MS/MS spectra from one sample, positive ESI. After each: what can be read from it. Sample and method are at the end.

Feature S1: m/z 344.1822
DOMINANT, 30-100%: m/z 169.1338 [C9H17N2O+] 197.1287 [C10H17N2O2+] 199.1079 [C9H15N2O3+] 227.1030 [C10H15N2O4+]
INTERMEDIATE, 5-30%: m/z 117.0548 [C5H9O3+] 129.1024 134.0449 [C4H8NO4+] 148.0606 [C5H10NO4+] 183.1131 [C9H15N2O2+] 187.1079 [C8H15N2O3+] 229.1187 [C10H17N2O4+] 247.1292 [C10H19N2O5+ loss of C5H7NO] 344.1820 [C15H26N3O6+ (precursor)]
MINOR, 0-5%: m/z 116.0708 170.1371 183.1496 197.0924 [C9H13N2O3+] 213.0011 215.1393 [C10H19N2O3+] 245.1136 [C10H17N2O5+ loss of C5H9NO]
Annotation: Tentatively Pro-Val-Glu, CC(C)C(NC(=O)C1CCCN1)C(=O)NC(CCC(=O)O)C(=O)O or a related isomer (C15H25N3O6, [M+H]+). Retention time: 36 s.

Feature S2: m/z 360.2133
DOMINANT, 30-100%: m/z 185.1650 [C10H21N2O+] 213.1599 [C11H21N2O2+]
INTERMEDIATE, 5-30%: m/z 148.0605 [C5H10NO4+] 186.1683 247.1291 [C10H19N2O5+]
Annotation: Likely formula C16H29N3O6 ([M+H]+, ion C16H30N3O6+). Retention time: 36 s.
Chance of each structure for C16H29N3O6 [M+H]+: Leu-Val-Glu, CC(C)CC(N)C(=O)NC(C(=O)NC(CCC(=O)O)C(=O)O)C(C)C: 0.07; Ile-Val-Glu, CCC(C)C(N)C(=O)NC(C(=O)NC(CCC(=O)O)C(=O)O)C(C)C: 0.05; not listed: 0.88

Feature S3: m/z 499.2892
DOMINANT, 30-100%: m/z 155.0818 [C7H11N2O2+] 244.1296 [C10H18N3O4+] 301.1511 [C12H21N4O5+]
INTERMEDIATE, 5-30%: m/z 101.0712 [C4H9N2O+] 110.0715 [C5H8N3+] 127.0869 [C6H11N2O+] 129.1024 130.0503 [C5H8NO3+] 147.0766 [C5H11N2O3+] 147.1130 [C6H15N2O2+] 156.0770 [C6H10N3O2+] 171.1495 [C9H19N2O+] 175.1193 [C6H15N4O2+] 227.1028 [C10H15N2O4+] 284.1243 [C12H18N3O5+] 302.1549 400.2192 [C17H30N5O6+ loss of C5H9NO] 499.2910 [C22H39N6O7+ (precursor)]
MINOR, 0-5%: m/z 116.0707 [C5H10NO2+] 129.0659 130.0863 199.1442 [C10H19N2O2+] 201.1237 245.1328 286.9846 325.2240 410.2037 [C18H28N5O6+ loss of C4H11NO]
Annotation: Likely formula C22H38N6O7 ([M+H]+, ion C22H39N6O7+). Likely class: Polypeptides. Retention time: 37 s.
Chance of each structure for C22H38N6O7 [M+H]+: CC(C)C(N)C(=O)NC(C(=O)NCC(=O)N1CCCC1C(=O)NC(CCC(N)=O)C(=O)O)C(C)C (in silico): 0.17; not listed: 0.83

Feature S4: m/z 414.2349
DOMINANT, 30-100%: m/z 155.0817 [C7H11N2O2+] 187.1080 [C8H15N2O3+] 244.1296 [C10H18N3O4+] 414.2344 [C18H32N5O6+ (precursor)]
INTERMEDIATE, 5-30%: m/z 127.0868 [C6H11N2O+] 129.1024 130.0865 [C6H12NO2+] 143.1182 [C7H15N2O+] 147.1130 [C6H15N2O2+] 169.0974 [C8H13N2O2+] 171.1131 [C8H15N2O2+] 183.1496 [C10H19N2O+] 226.1191 [C10H16N3O3+] 353.1824 [C16H25N4O5+ loss of C2H7NO] 371.2406 396.2247 [C18H30N5O5+ loss of H2O]
MINOR, 0-5%: m/z 110.0715 [C5H8N3+] 147.0766 [C5H11N2O3+] 156.0770 [C6H10N3O2+] 175.1192 [C6H15N4O2+] 197.1287 211.1075 211.1444 [C11H19N2O2+] 215.1393 217.1190 227.1029 [C10H15N2O4+] 242.1180 [C15H16NO2+] 245.1331 258.1454 [C11H20N3O4+]
Annotation: Likely CC(N)C(=O)NC(C(=O)NCC(=O)N1CCCC1C(=O)NC(C)C(=O)O)C(C)C or a close isomer (C18H31N5O6, [M+H]+). Likely class: Polypeptides. Retention time: 38 s.
Chance of each structure for C18H31N5O6 [M+H]+: CC(N)C(=O)NC(C(=O)NCC(=O)N1CCCC1C(=O)NC(C)C(=O)O)C(C)C: 0.70; not listed: 0.30

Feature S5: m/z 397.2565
DOMINANT, 30-100%: m/z 173.1288 [C8H17N2O2+] 397.2565 [C18H33N6O4+ (precursor)]
INTERMEDIATE, 5-30%: m/z 110.0714 [C5H8N3+] 129.1024 156.0771 [C6H10N3O2+] 175.1192 [C6H15N4O2+] 195.1494 [C11H19N2O+] 201.1237 [C9H17N2O3+] 223.1450 [C12H19N2O2+] 314.1828 [C13H24N5O4+ loss of C5H9N] 380.2299 [C18H30N5O4+ loss of NH3]
MINOR, 0-5%: m/z 102.0551 112.0871 [C5H10N3+] 115.0868 [C5H11N2O+] 116.0707 [C5H10NO2+] 120.0811 130.0499 130.0864 [C6H12NO2+] 152.0706 [C8H10NO2+] 167.1545 [C10H19N2+] 187.1190 [C7H15N4O2+] 197.1287 [C10H17N2O2+] 198.0761 [C9H12NO4+] 213.1236 [C10H17N2O3+] 223.1558 [C11H19N4O+] 230.0487 235.1558 [C12H19N4O+] 239.1143 249.0980 251.1507 267.0980 269.1113 304.1776 [C15H22N5O2+ loss of C3H11NO2] 317.0809 334.1380 379.2472
Annotation: Ion formula probably C18H33N6O4+. A better scan would help confirm this. Retention time: 38 s.

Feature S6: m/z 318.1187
DOMINANT, 30-100%: m/z 200.0920 [C9H14NO4+] 201.1236 253.9749
INTERMEDIATE, 5-30%: m/z 102.0550 [C4H8NO2+] 103.0392 [C4H7O3+] 110.0714 116.0708 [C5H10NO2+] 120.0809 129.1024 130.0500 [C5H8NO3+] 130.0864 [C6H12NO2+] 141.1025 143.1182 144.0657 [C6H10NO3+] 147.1129 148.0606 [C5H10NO4+] 152.0708 [C8H10NO2+] 157.1340 158.0814 [C7H12NO3+] 169.0973 171.1130 172.1163 173.0813 [C8H13O4+] 180.0658 [C9H10NO3+] 183.1131 186.0762 [C8H12NO4+] 198.0766 [C9H12NO4+] 199.1081 218.1027 [C9H16NO5+] 219.1344 221.9827 226.0714 [C10H12NO5+ loss of C3H8O3] 229.1187 274.0826 300.1083 [C13H18NO7+ loss of H2O] 318.1183 [C13H20NO8+ (precursor)]
Annotation: Likely formula C13H19NO8 ([M+H]+, ion C13H20NO8+). Retention time: 38 s.

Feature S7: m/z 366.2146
DOMINANT, 30-100%: m/z 110.0714 [C5H8N3+] 166.0613 [C7H8N3O2+] 221.1036 [C10H13N4O2+] 235.1193 [C11H15N4O2+] 249.0986 [C11H13N4O3+] 253.1299 [C11H17N4O3+] 269.1612 [C12H21N4O3+ loss of C5H7NO]
INTERMEDIATE, 5-30%: m/z 120.0810 129.1024 156.0771 [C6H10N3O2+] 166.0866 [C9H12NO2+] 207.1245 [C10H15N4O+] 212.0921 [C10H14NO4+] 223.1555 [C11H19N4O+] 250.1026 251.1506 [C12H19N4O2+] 267.0952 267.1090 [C11H15N4O4+ loss of C6H13N] 279.1458 [C13H19N4O3+ loss of C4H9NO] 281.1500 [C14H21N2O4+ loss of C3H7N3] 284.9465 348.1684 366.2145 [C17H28N5O4+ (precursor)]
MINOR, 0-5%: m/z 116.0707 130.0863 [C6H12NO2+] 156.0268 162.1029 [C9H12N3+] 173.1287 176.0822 [C9H10N3O+] 184.0970 [C9H14NO3+] 229.1556 236.1231 266.9356 270.1654 348.2048 349.1508
Annotation: Tentatively CCC(C)C(NC(=O)C(Cc1cnc[nH]1)NC(=O)C1CCCN1)C(=O)O or a related isomer (C17H27N5O4, [M+H]+). Retention time: 39 s.
Chance of each structure for C17H27N5O4 [M+H]+: CC(C)CC(NC(=O)C(Cc1cnc[nH]1)NC(=O)C1CCCN1)C(=O)O: 0.11; CCC(C)C(NC(=O)C(Cc1cnc[nH]1)NC(=O)C1CCCN1)C(=O)O: 0.06; not listed: 0.83

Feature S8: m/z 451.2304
DOMINANT, 30-100%: m/z 451.2303 [C20H31N6O6+ (precursor)]
INTERMEDIATE, 5-30%: m/z 157.1085 [C6H13N4O+] 241.1297 [C10H17N4O3+] 269.1249 [C11H17N4O4+] 286.1513 [C11H20N5O4+] 287.1353 [C11H19N4O5+] 304.1618 [C11H22N5O5+] 434.2036 [C20H28N5O6+ loss of NH3]
MINOR, 0-5%: m/z 110.0714 [C5H8N3+] 112.0871 [C5H10N3+] 115.0867 [C5H11N2O+] 116.0708 [C5H10NO2+] 120.0811 129.1024 130.0866 [C6H12NO2+] 140.0820 [C6H10N3O+] 147.1129 148.0605 156.0768 [C6H10N3O2+] 166.0866 [C9H12NO2+] 175.1192 [C6H15N4O2+] 199.1077 [C9H15N2O3+] 201.1235 226.1084 226.1189 [C10H16N3O3+] 227.1026 [C10H15N2O4+] 231.0976 245.1141 252.0979 277.1185 [C14H17N2O4+] 284.1605 305.1635 322.1879 [C15H24N5O3+] 392.1817 [C19H26N3O6+ loss of CH5N3] 433.2206 [C20H29N6O5+ loss of H2O] 435.2069
Annotation: Tentatively Arg-Glu-Phe, NC(N)=NCCCC(N)C(=O)NC(CCC(=O)O)C(=O)NC(Cc1ccccc1)C(=O)O or a related isomer (C20H30N6O6, [M+H]+). Retention time: 43 s.
Chance of each structure for C20H30N6O6 [M+H]+: Arg-Glu-Phe, NC(N)=NCCCC(N)C(=O)NC(CCC(=O)O)C(=O)NC(Cc1ccccc1)C(=O)O: 0.22; not listed: 0.78

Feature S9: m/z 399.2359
DOMINANT, 30-100%: m/z 399.2356 [C17H31N6O5+ (precursor)]
INTERMEDIATE, 5-30%: m/z 158.0926 [C6H12N3O2+] 166.0535 [C11H6N2+•] 175.1191 [C6H15N4O2+] 207.1129 [C11H15N2O2+]
MINOR, 0-5%: m/z 102.0550 [C4H8NO2+] 110.0714 [C5H8N3+] 112.0870 [C5H10N3+] 113.0712 [C5H9N2O+] 115.0868 [C5H11N2O+] 116.0707 [C5H10NO2+] 120.0809 127.0867 [C6H11N2O+] 129.1024 130.0865 [C6H12NO2+] 155.0817 [C7H11N2O2+] 156.0772 [C6H10N3O2+] 173.1287 [C8H17N2O2+] 197.1287 [C10H17N2O2+] 213.1234 [C10H17N2O3+] 214.1278 215.1392 [C10H19N2O3+] 225.1240 [C11H17N2O3+] 229.1188 [C10H17N2O4+] 230.1137 [C9H16N3O4+] 244.1297 [C10H18N3O4+] 244.9514 269.1249 [C11H17N4O4+] 287.1353 [C11H19N4O5+] 311.2084 [C15H27N4O3+ loss of C2H4N2O2] 313.1223 339.2031 [C16H27N4O4+ loss of CH4N2O] 340.1867 [C16H26N3O5+ loss of CH5N3] 357.2132 [C16H29N4O5+ loss of CH2N2] 381.2244 [C17H29N6O4+ loss of H2O] 382.2093 [C17H28N5O5+ loss of NH3]
Annotation: Likely formula C17H30N6O5 ([M+H]+, ion C17H31N6O5+). A better scan would help confirm this. Retention time: 43 s.

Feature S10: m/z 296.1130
DOMINANT, 30-100%: m/z 182.0450 [C8H8NO4+] 250.1076 [C13H16NO4+ loss of CH2O2]
INTERMEDIATE, 5-30%: m/z 137.0598 [C8H9O2+] 144.0809 [C10H10N+] 190.0864 [C11H12NO2+] 204.0658 [C11H10NO3+ loss of C3H8O3] 222.0763 [C11H12NO4+ loss of C3H6O2] 232.0971 [C13H14NO3+ loss of CH2O2 + H2O] 236.0920 [C12H14NO4+ loss of C2H4O2] 250.0719 [C12H12NO5+ loss of C2H6O] 251.1113 296.1127 [C14H18NO6+ (precursor)]
MINOR, 0-5%: m/z 102.0551 119.0731 154.0500 [C7H8NO3+] 204.1021 255.0976
Annotation: [M+H]+ of C14H17NO6; best candidate, uncertain: 2-[[(1R)-1-carboxy-2-phenylethyl]amino]pentanedioic acid, O=C(O)CCC(NC(Cc1ccccc1)C(=O)O)C(=O)O. Likely class: Carboxylic acids and derivatives. Retention time: 44 s.
Chance of each structure for C14H17NO6 [M+H]+: 2-[[(1R)-1-carboxy-2-phenylethyl]amino]pentanedioic acid, O=C(O)CCC(NC(Cc1ccccc1)C(=O)O)C(=O)O: 0.55; 2-[(1-carboxy-3-phenylpropyl)amino]butanedioic acid, O=C(O)CC(NC(CCc1ccccc1)C(=O)O)C(=O)O: 0.04; not listed: 0.41

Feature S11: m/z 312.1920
DOMINANT, 30-100%: m/z 169.1337 [C9H17N2O+] 197.1286 [C10H17N2O2+]
INTERMEDIATE, 5-30%: m/z 116.0707 [C5H10NO2+] 215.1393 [C10H19N2O3+ loss of C5H7NO]
MINOR, 0-5%: m/z 170.1370 198.1320 312.1921 [C15H26N3O4+ (precursor)]
Annotation: Tentatively Pro-Val-Pro, CC(C)C(NC(=O)C1CCCN1)C(=O)N1CCCC1C(=O)O or a related isomer (C15H25N3O4, [M+H]+). Likely class: Carboxylic acids and derivatives. Retention time: 46 s.
Chance of each structure for C15H25N3O4 [M+H]+: Pro-Val-Pro, CC(C)C(NC(=O)C1CCCN1)C(=O)N1CCCC1C(=O)O: 0.42; Val-pro-pro, CC(C)C(N)C(=O)N1CCCC1C(=O)N1CCCC1C(=O)O: 0.11; not listed: 0.47

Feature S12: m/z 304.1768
DOMINANT, 30-100%: m/z 245.1288 [C14H17N2O2+ loss of CH5N3] 304.1772 [C15H22N5O2+ (precursor)]
INTERMEDIATE, 5-30%: m/z 159.1131 [C7H15N2O2+] 287.1506 [C15H19N4O2+ loss of NH3]
MINOR, 0-5%: m/z 128.1071 [C7H14NO+] 217.1339 [C13H17N2O+ loss of C2H5N3O] 244.1448 [C14H18N3O+ loss of CH4N2O] 246.1324
Annotation: Tentatively N=C(N)NCCCC1NC(=O)C(Cc2ccccc2)NC1=O or a related isomer (C15H21N5O2, [M+H]+). Likely class: Carboxylic acids and derivatives. Retention time: 46 s.
Chance of each structure for C15H21N5O2 [M+H]+: N=C(N)NCCCC1NC(=O)C(Cc2ccccc2)NC1=O: 0.64; not listed: 0.36

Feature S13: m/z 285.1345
DOMINANT, 30-100%: m/z 285.1348 [C15H17N4O2+ (precursor)]
INTERMEDIATE, 5-30%: m/z 110.0715 [C5H8N3+] 129.1024 166.0614 [C7H8N3O2+] 212.1186 [C13H14N3+ loss of C2H3NO2] 244.9513 257.1400 [C14H17N4O+ loss of CO] 268.1084 [C15H14N3O2+ loss of NH3]
MINOR, 0-5%: m/z 116.0708 [C5H10NO2+] 120.0809 138.0665 [C6H8N3O+] 156.0772 [C6H10N3O2+] 164.9847 173.0926 175.1191 178.1082 182.0814 183.1129 183.1493 194.0810 197.0932 211.1082 213.1223 213.9328 214.9404 222.0765 227.1027 239.1029 240.0875 240.1132 [C14H14N3O+ loss of CH3NO] 245.1281 [C14H17N2O2+ loss of CN2] 249.0872 258.1432 258.1566 264.1746 267.1347
Annotation: Tentatively CYCLO(-HIS-PHE), O=C1NC(Cc2cnc[nH]2)C(=O)NC1Cc1ccccc1 or a related isomer (C15H16N4O2, [M+H]+). Likely class: Carboxylic acids and derivatives. Retention time: 48 s.
Chance of each structure: CYCLO(-HIS-PHE), O=C1NC(Cc2cnc[nH]2)C(=O)NC1Cc1ccccc1 as [M+H]+: 0.63; Phe-his, NC(Cc1ccccc1)C(=O)NC(Cc1cnc[nH]1)C(=O)O as [M+H-H2O]+: 0.07; not listed: 0.30

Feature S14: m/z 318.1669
DOMINANT, 30-100%: m/z 132.1021 [C6H14NO2+] 141.0660 [C6H9N2O2+] 159.0767 [C6H11N2O3+] 187.0716 [C7H11N2O4+] 277.1187
INTERMEDIATE, 5-30%: m/z 102.0550 [C4H8NO2+] 124.0395 [C6H6NO2+] 129.0660 [C5H9N2O2+] 143.1181 [C7H15N2O+] 152.0708 [C8H10NO2+] 155.0817 [C7H11N2O2+] 158.0815 [C7H12NO3+] 173.1287 [C8H17N2O2+] 186.0875 [C7H12N3O3+] 189.1235 [C8H17N2O3+] 201.1235 [C9H17N2O3+] 230.0485 243.1343 [C11H19N2O4+ loss of C2H5NO2] 247.1291 [C10H19N2O5+ loss of C3H5NO] 249.1234 278.1225
MINOR, 0-5%: m/z 120.0810 121.0650 [C8H9O+] 129.1022 170.0452 197.1285 201.1026 202.1077 246.1453 [C10H20N3O4+ loss of C3H4O2]
Annotation: Likely formula C13H23N3O6 ([M+H]+, ion C13H24N3O6+). Retention time: 53 s.

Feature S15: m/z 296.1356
DOMINANT, 30-100%: m/z 164.0933 [C7H10N5+] 296.1357 [C12H18N5O4+ (precursor)]
INTERMEDIATE, 5-30%: m/z 120.0809
MINOR, 0-5%: m/z 148.0605 162.0915 165.0965 250.1078
Annotation: Tentatively n6-ethyladenosine, CCNc1ncnc2c1ncn2C1OC(CO)C(O)C1O or a related isomer (C12H17N5O4, [M+H]+). Retention time: 59 s.
Chance of each structure for C12H17N5O4 [M+H]+: N6,N6-Dimethyladenosine, CN(C)c1ncnc2c1ncn2C1OC(CO)C(O)C1O: 0.16; n6-ethyladenosine, CCNc1ncnc2c1ncn2C1OC(CO)C(O)C1O: 0.03; not listed: 0.81

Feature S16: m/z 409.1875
DOMINANT, 30-100%: m/z 188.0708 [C11H10NO2+]
INTERMEDIATE, 5-30%: m/z 146.0602 [C9H8NO+] 156.0771 [C6H10N3O2+] 189.0741 205.0974 [C11H13N2O2+] 235.1081 [C12H15N2O3+]
MINOR, 0-5%: m/z 120.0810 148.0606
Annotation: Likely formula C22H24N4O4 ([M+H]+, ion C22H25N4O4+). Likely class: Carboxylic acids and derivatives. Retention time: 60 s.
Chance of each structure for C22H24N4O4 [M+H]+: NCC(=O)NC(Cc1ccccc1)C(=O)NC(Cc1c[nH]c2ccccc12)C(=O)O: 0.33; NC(Cc1ccccc1)C(=O)NCC(=O)NC(Cc1c[nH]c2ccccc12)C(=O)O: 0.09; not listed: 0.58

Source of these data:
Species: Streptomyces sp. BK215
MS platform: Q Exactive
Extract: methanol-water (1:1)
Material: culture supernatant
Medium: R2A
Strain: Streptomyces sp. BK215
Method: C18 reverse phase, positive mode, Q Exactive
Title: Populus trees 153 microbial isolates
Tags: Populus tree, Plant-microbiome
